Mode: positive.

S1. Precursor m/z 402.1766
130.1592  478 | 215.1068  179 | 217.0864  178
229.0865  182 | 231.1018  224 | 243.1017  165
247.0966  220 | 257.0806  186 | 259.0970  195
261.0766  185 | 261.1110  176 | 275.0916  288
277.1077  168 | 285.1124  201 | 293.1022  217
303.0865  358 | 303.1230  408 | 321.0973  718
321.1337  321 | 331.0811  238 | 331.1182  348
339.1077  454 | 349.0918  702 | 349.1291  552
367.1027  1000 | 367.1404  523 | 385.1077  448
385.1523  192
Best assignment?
Ion formula C18H28NO9+; adduct and structure open. Observed at 2.7 min.
Fragment ions: 349.1291 C18H21O7+ (loss of 2 H2O + NH3); 339.1077 C16H19O8+ (loss of C2H9NO); 331.1182 C18H19O6+ (loss of H9NO3); 321.1337 C17H21O6+ (loss of CH7NO3); 321.0973 C16H17O7+ (loss of C2H11NO2); 303.1230 C17H19O5+ (loss of CH9NO4); 303.0865 C16H15O6+ (loss of C2H13NO3); 293.1022 C15H17O6+; 285.1124 C17H17O4+; 277.1077 C15H17O5+; 275.0916 C15H15O5+; 259.0970 C15H15O4+; 257.0806 C15H13O4+; 243.1017 C15H15O3+; 217.0864 C13H13O3+; 215.1068 C14H15O2+

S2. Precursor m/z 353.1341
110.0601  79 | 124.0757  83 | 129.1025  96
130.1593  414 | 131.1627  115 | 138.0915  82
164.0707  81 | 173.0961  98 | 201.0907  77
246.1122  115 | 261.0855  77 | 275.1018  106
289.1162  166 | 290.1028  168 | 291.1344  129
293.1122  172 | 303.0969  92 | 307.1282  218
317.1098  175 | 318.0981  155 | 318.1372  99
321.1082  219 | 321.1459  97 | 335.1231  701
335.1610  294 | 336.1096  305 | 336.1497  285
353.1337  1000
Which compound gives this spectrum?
Ion formula probably C16H21N2O7+. Observed at 2.7 min.
Fragment ions: 353.1337 C16H21N2O7+ precursor; 335.1231 C16H19N2O6+ (loss of H2O); 321.1082 C15H17N2O6+ (loss of CH4O); 318.0981 C16H16NO6+ (loss of H2O + NH3); 307.1282 C15H19N2O5+ (loss of CH2O2); 303.0969 C15H15N2O5+ (loss of CH6O2); 291.1344 C15H19N2O4+ (loss of CH2O3); 290.1028 C15H16NO5+ (loss of CH5NO2); 289.1162 C12H19NO7+•; 261.0855 C10H15NO7+•; 246.1122 C14H16NO3+; 201.0907 C13H13O2+; 173.0961 C12H13O+; 164.0707 C9H10NO2+; 138.0915 C8H12NO+; 129.1025 C6H13N2O+; 124.0757 C7H10NO+; 110.0601 C6H8NO+

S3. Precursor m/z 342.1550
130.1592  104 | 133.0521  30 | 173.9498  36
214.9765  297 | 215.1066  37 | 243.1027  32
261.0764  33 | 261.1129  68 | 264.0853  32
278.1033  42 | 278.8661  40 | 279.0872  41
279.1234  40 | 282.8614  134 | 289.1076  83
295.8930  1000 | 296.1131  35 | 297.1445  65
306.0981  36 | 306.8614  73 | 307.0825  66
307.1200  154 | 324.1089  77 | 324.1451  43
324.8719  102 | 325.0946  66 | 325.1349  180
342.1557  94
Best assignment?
Ion formula probably C16H24NO7+. Much of the strong signal is not assigned to this ion. Observed at 2.8 min.

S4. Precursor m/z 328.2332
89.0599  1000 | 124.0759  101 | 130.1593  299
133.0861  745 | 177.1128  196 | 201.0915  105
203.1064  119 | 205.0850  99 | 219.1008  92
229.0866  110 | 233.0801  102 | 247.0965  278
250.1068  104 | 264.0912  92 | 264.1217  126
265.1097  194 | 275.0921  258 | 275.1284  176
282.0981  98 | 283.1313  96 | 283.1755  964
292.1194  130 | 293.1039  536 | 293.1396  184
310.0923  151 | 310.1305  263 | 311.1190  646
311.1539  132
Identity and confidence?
Ion formula C14H34NO7+; adduct and structure open. Observed at 2.8 min.

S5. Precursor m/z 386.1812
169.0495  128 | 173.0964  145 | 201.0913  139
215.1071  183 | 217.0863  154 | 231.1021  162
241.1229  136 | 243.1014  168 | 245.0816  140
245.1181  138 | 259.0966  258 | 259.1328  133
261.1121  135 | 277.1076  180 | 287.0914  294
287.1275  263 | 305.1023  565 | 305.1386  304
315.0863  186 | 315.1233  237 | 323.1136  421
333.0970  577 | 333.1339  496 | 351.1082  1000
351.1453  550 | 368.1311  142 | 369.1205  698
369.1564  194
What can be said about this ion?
Likely formula C18H24O8 ([M+NH4]+, ion C18H28NO8+). Observed at 2.9 min.
Fragment ions: 351.1453 C18H23O7+ (loss of H2O + NH3); 333.1339 C18H21O6+ (loss of 2 H2O + NH3); 323.1136 C16H19O7+ (loss of C2H9NO); 315.1233 C18H19O5+ (loss of H9NO3); 305.1386 C17H21O5+ (loss of CH7NO3); 305.1023 C16H17O6+ (loss of C2H11NO2); 287.1275 C17H19O4+ (loss of CH9NO4); 287.0914 C16H15O5+ (loss of C2H13NO3); 277.1076 C15H17O5+; 261.1121 C15H17O4+; 259.1328 C16H19O3+; 259.0966 C15H15O4+; 245.1181 C15H17O3+; 243.1014 C15H15O3+; 241.1229 C16H17O2+; 201.0913 C13H13O2+; 173.0964 C12H13O+; 169.0495 C8H9O4+

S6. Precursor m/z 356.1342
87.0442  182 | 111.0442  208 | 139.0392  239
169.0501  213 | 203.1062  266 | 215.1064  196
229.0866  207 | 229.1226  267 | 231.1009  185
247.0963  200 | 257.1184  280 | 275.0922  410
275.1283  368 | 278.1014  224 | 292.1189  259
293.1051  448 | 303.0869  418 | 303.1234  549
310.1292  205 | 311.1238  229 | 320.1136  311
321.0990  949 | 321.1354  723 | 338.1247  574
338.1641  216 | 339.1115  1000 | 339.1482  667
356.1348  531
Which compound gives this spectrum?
Ion formula C16H22NO8+; adduct and structure open. Another ion of the same compound would help confirm this. Observed at 2.9 min.
Fragment ions: 356.1348 C16H22NO8+ precursor; 338.1247 C16H20NO7+ (loss of H2O); 320.1136 C16H18NO6+ (loss of 2 H2O); 310.1292 C15H20NO6+ (loss of CH2O2); 303.0869 C16H15O6+ (loss of 2 H2O + NH3); 292.1189 C15H18NO5+ (loss of CH2O2 + H2O); 275.0922 C15H15O5+ (loss of CH7NO3); 247.0963 C14H15O4+; 231.1009 C14H15O3+; 229.1226 C15H17O2+; 229.0866 C14H13O3+; 215.1064 C14H15O2+; 203.1062 C13H15O2+; 169.0501 C8H9O4+; 139.0392 C7H7O3+; 111.0442 C6H7O2+; 87.0442 C4H7O2+

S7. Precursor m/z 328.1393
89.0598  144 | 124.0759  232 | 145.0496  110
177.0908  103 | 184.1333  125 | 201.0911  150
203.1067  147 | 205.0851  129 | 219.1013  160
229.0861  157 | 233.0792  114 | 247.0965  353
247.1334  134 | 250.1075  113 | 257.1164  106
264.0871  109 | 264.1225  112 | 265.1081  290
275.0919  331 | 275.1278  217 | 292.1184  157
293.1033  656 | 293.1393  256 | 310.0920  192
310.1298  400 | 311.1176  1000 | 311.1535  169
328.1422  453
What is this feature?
Ion formula C15H22NO7+; adduct and structure open. Observed at 2.9 min.
Fragment ions: 328.1422 C15H22NO7+ precursor; 310.1298 C15H20NO6+ (loss of H2O); 292.1184 C15H18NO5+ (loss of 2 H2O); 275.0919 C15H15O5+ (loss of 2 H2O + NH3); 265.1081 C14H17O5+ (loss of CH5NO2); 264.1225 C14H18NO4+ (loss of CH2O2 + H2O); 264.0871 C13H14NO5+ (loss of C2H8O2); 250.1075 C13H16NO4+ (loss of C2H6O3); 247.0965 C14H15O4+ (loss of CH7NO3); 229.0861 C14H13O3+ (loss of CH9NO4); 219.1013 C13H15O3+; 205.0851 C12H13O3+; 203.1067 C13H15O2+; 201.0911 C13H13O2+; 184.1333 C10H18NO2+; 177.0908 C11H13O2+; 145.0496 C6H9O4+; 89.0598 C4H9O2+

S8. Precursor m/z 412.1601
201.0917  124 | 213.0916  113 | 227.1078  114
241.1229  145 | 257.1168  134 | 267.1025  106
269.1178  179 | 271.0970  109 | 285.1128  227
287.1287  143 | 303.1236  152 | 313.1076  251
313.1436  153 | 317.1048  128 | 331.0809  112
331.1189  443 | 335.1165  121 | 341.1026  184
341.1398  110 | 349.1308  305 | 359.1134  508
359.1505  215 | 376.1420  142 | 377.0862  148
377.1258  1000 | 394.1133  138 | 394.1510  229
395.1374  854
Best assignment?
Ion formula C19H26NO9+; adduct and structure open. Observed at 3.1 min.

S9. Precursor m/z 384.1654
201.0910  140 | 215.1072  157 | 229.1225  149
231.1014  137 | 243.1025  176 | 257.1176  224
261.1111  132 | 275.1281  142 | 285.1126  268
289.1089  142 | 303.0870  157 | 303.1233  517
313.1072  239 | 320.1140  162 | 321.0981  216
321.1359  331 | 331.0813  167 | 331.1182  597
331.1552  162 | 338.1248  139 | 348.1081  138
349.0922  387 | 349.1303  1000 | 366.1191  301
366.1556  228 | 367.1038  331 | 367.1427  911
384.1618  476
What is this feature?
Ion formula C18H26NO8+; adduct and structure open. Observed at 3.1 min.
Fragment ions: 384.1618 C18H26NO8+ precursor; 366.1556 C18H24NO7+ (loss of H2O); 338.1248 C16H20NO7+ (loss of C2H6O); 331.1182 C18H19O6+ (loss of 2 H2O + NH3); 321.0981 C16H17O7+ (loss of C2H9NO); 320.1140 C16H18NO6+ (loss of C2H8O2); 313.1072 C18H17O5+ (loss of H9NO3); 303.1233 C17H19O5+ (loss of CH7NO3); 303.0870 C16H15O6+ (loss of C2H11NO2); 285.1126 C17H17O4+ (loss of CH9NO4); 275.1281 C16H19O4+; 257.1176 C16H17O3+; 243.1025 C15H15O3+; 231.1014 C14H15O3+; 229.1225 C15H17O2+; 215.1072 C14H15O2+; 201.0910 C13H13O2+

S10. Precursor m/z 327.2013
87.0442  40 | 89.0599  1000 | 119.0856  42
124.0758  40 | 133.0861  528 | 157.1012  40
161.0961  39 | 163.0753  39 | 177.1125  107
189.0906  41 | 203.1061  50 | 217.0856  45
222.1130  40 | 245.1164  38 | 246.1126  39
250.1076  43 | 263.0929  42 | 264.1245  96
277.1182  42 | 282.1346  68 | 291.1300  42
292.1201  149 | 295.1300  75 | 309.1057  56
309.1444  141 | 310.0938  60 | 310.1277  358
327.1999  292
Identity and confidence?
[M+H]+ of C14H30O8; a weak lead is heptaethylene glycol, OCCOCCOCCOCCOCCOCCOCCO or something close to it. Observed at 3.1 min.
Ranked candidates for C14H30O8 [M+H]+: heptaethylene glycol, OCCOCCOCCOCCOCCOCCOCCO 0.13; none of these 0.87
Fragment ions: 327.1999 C14H31O8+ precursor; 177.1125 C8H17O4+; 157.1012 C12H13+; 133.0861 C6H13O3+; 119.0856 C9H11+; 89.0599 C4H9O2+

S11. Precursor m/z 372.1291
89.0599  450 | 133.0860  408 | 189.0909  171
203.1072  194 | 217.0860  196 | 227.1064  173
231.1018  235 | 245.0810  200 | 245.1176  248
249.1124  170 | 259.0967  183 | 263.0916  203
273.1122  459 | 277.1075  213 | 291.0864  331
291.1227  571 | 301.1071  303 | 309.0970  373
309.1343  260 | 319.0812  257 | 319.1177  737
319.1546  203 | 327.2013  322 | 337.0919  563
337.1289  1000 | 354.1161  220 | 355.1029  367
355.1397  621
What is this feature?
Ion formula C16H22NO9+; adduct and structure open. Observed at 3.1 min.
Fragment ions: 355.1029 C16H19O9+ (loss of NH3); 337.0919 C16H17O8+ (loss of H2O + NH3); 319.0812 C16H15O7+ (loss of 2 H2O + NH3); 309.0970 C15H17O7+ (loss of CH5NO2); 291.0864 C15H15O6+ (loss of CH7NO3); 277.1075 C15H17O5+ (loss of CH5NO4); 263.0916 C14H15O5+; 259.0967 C15H15O4+; 249.1124 C14H17O4+; 245.1176 C15H17O3+; 245.0810 C14H13O4+; 231.1018 C14H15O3+; 227.1064 C15H15O2+; 217.0860 C13H13O3+; 203.1072 C13H15O2+; 189.0909 C12H13O2+; 133.0860 C6H13O3+; 89.0599 C4H9O2+

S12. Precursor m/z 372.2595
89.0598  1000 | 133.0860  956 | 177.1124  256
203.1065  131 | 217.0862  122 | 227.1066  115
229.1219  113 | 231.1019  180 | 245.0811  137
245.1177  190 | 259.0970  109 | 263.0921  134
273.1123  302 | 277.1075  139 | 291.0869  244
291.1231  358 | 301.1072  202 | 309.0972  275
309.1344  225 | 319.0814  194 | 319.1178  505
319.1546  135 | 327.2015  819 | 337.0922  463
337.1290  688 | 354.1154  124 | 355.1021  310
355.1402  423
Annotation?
Losses from the precursor: C2H7N to 327.2015. By mass alone: 133.0860 C6H13O3+, 89.0598 C4H9O2+. No confident formula. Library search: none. Observed at 3.2 min.

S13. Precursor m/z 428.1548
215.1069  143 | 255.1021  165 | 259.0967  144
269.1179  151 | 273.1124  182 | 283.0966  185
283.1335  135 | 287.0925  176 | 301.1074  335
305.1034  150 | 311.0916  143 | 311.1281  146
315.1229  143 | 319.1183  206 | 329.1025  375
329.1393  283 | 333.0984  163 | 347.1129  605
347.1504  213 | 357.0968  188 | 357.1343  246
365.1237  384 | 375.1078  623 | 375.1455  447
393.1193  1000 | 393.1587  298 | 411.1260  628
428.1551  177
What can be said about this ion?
Likely formula C19H22O10 ([M+NH4]+, ion C19H26NO10+). Observed at 3.2 min.
Fragment ions: 428.1551 C19H26NO10+ precursor; 393.1193 C19H21O9+ (loss of H2O + NH3); 375.1078 C19H19O8+ (loss of 2 H2O + NH3); 365.1237 C18H21O8+ (loss of CH5NO2); 357.0968 C19H17O7+ (loss of H9NO3); 347.1129 C18H19O7+ (loss of CH7NO3); 329.1025 C18H17O6+ (loss of CH9NO4); 319.1183 C17H19O6+; 315.1229 C18H19O5+; 311.0916 C18H15O5+; 301.1074 C17H17O5+; 287.0925 C16H15O5+; 283.1335 C18H19O3+; 283.0966 C17H15O4+; 273.1124 C16H17O4+; 269.1179 C17H17O3+; 259.0967 C15H15O4+; 255.1021 C16H15O3+; 215.1069 C14H15O2+

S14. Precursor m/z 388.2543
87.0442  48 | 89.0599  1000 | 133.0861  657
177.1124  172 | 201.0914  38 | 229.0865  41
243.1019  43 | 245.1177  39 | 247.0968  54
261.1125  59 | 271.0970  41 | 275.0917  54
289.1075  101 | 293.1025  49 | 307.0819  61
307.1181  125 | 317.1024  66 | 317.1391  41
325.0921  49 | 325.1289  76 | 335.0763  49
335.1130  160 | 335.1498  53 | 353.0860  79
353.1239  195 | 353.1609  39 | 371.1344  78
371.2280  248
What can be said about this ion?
[M+NH4]+ of C16H34O9; best candidate, uncertain: Octaethylene glycol, OCCOCCOCCOCCOCCOCCOCCOCCO. Likely class: Organooxygen compounds. Observed at 3.2 min.
Ranked candidates for C16H34O9 [M+NH4]+: Octaethylene glycol, OCCOCCOCCOCCOCCOCCOCCOCCO 0.60; none of these 0.40
Fragment ions: 371.2280 C16H35O9+ (loss of NH3); 177.1124 C8H17O4+; 133.0861 C6H13O3+; 89.0599 C4H9O2+; 87.0442 C4H7O2+

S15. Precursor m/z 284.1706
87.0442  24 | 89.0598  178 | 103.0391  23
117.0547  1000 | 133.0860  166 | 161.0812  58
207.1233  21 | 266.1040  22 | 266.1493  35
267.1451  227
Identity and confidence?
[M+NH4]+ of C11H22O7; best candidate, uncertain: COC(=O)COCCOCCOCCOCCO. Likely class: Carboxylic acids and derivatives. Observed at 3.3 min.
Ranked candidates for C11H22O7 [M+NH4]+: COC(=O)COCCOCCOCCOCCO 0.69; none of these 0.31
Fragment ions: 267.1451 C11H23O7+ (loss of NH3); 133.0860 C6H13O3+; 117.0547 C5H9O3+; 89.0598 C4H9O2+

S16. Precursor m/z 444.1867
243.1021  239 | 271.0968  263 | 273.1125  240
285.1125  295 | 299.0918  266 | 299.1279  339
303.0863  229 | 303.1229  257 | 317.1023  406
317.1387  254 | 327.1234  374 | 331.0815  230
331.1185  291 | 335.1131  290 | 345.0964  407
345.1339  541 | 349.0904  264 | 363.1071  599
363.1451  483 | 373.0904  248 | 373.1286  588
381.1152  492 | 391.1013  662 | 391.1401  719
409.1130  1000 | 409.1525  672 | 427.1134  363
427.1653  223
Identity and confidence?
Likely formula C20H26O10 ([M+NH4]+, ion C20H30NO10+). Observed at 3.3 min.
Fragment ions: 391.1401 C20H23O8+ (loss of 2 H2O + NH3); 373.1286 C20H21O7+ (loss of H9NO3); 363.1451 C19H23O7+ (loss of CH7NO3); 363.1071 C18H19O8+ (loss of C2H11NO2); 345.1339 C19H21O6+ (loss of CH9NO4); 345.0964 C18H17O7+ (loss of C2H13NO3); 335.1131 C17H19O7+; 331.1185 C18H19O6+; 331.0815 C17H15O7+; 327.1234 C19H19O5+; 317.1387 C18H21O5+; 317.1023 C17H17O6+; 303.1229 C17H19O5+; 299.1279 C18H19O4+; 299.0918 C17H15O5+; 285.1125 C17H17O4+; 243.1021 C15H15O3+

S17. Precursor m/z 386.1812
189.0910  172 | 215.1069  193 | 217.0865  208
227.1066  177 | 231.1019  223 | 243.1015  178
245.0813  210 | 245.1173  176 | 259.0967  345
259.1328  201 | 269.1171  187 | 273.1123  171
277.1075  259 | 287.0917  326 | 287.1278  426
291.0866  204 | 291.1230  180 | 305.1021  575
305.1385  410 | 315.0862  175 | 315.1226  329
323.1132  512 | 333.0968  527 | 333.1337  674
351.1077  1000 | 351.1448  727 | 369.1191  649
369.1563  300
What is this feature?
Likely formula C18H24O8 ([M+NH4]+, ion C18H28NO8+). Observed at 3.3 min.
Fragment ions: 351.1448 C18H23O7+ (loss of H2O + NH3); 333.1337 C18H21O6+ (loss of 2 H2O + NH3); 323.1132 C16H19O7+ (loss of C2H9NO); 315.1226 C18H19O5+ (loss of H9NO3); 305.1385 C17H21O5+ (loss of CH7NO3); 305.1021 C16H17O6+ (loss of C2H11NO2); 291.1230 C16H19O5+ (loss of C2H9NO3); 291.0866 C15H15O6+ (loss of C3H13NO2); 287.1278 C17H19O4+ (loss of CH9NO4); 287.0917 C16H15O5+ (loss of C2H13NO3); 277.1075 C15H17O5+; 273.1123 C16H17O4+; 269.1171 C17H17O3+; 259.1328 C16H19O3+; 259.0967 C15H15O4+; 245.1173 C15H17O3+; 243.1015 C15H15O3+; 227.1066 C15H15O2+; 189.0910 C12H13O2+

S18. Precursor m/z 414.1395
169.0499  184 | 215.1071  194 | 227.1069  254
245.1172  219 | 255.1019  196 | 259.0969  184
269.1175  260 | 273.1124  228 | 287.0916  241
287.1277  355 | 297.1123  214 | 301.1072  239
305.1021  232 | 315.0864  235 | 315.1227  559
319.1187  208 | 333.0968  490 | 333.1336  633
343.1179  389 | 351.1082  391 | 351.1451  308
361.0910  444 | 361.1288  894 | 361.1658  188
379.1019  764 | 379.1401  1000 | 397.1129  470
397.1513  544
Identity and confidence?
Likely formula C18H20O10 ([M+NH4]+, ion C18H24NO10+). Observed at 3.3 min.
Fragment ions: 397.1129 C18H21O10+ (loss of NH3); 379.1019 C18H19O9+ (loss of H2O + NH3); 361.0910 C18H17O8+ (loss of 2 H2O + NH3); 351.1082 C17H19O8+ (loss of CH5NO2); 333.0968 C17H17O7+ (loss of CH7NO3); 319.1187 C17H19O6+ (loss of CH5NO4); 315.0864 C17H15O6+ (loss of CH9NO4); 305.1021 C16H17O6+; 301.1072 C17H17O5+; 287.1277 C17H19O4+; 287.0916 C16H15O5+; 273.1124 C16H17O4+; 269.1175 C17H17O3+; 259.0969 C15H15O4+; 255.1019 C16H15O3+; 245.1172 C15H17O3+; 227.1069 C15H15O2+; 215.1071 C14H15O2+; 169.0499 C8H9O4+

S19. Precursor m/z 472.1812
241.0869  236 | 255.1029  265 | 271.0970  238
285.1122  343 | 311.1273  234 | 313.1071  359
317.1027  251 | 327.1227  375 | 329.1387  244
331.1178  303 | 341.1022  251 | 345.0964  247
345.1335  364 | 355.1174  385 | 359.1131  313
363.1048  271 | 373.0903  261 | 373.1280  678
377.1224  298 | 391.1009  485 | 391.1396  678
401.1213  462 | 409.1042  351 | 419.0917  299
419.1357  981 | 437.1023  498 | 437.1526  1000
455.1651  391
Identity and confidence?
Ion formula C21H30NO11+; adduct and structure open. Observed at 3.4 min.

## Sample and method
Source given for the study: Ocean Environmental Samples
Acquired on: Q Exactive
Method: Q Exactive LC-MS
Title: 220420 PlumesBlooms EnvMetabOrbi
